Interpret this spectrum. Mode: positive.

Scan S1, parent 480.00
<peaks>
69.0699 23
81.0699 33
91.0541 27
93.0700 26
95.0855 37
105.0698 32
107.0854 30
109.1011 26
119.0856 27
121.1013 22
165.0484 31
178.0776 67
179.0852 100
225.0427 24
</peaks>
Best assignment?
Reads as metal adduct ion. This scan alone may not settle the call. Confidence 0.72. Eluted at 1040 s.

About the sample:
Study organism: Water
Preparation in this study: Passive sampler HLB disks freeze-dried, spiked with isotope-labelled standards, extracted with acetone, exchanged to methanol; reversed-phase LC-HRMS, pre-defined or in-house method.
Material: river water passive sampler extract
Method: in-house method, reversed-phase LC-HRMS
MassIVE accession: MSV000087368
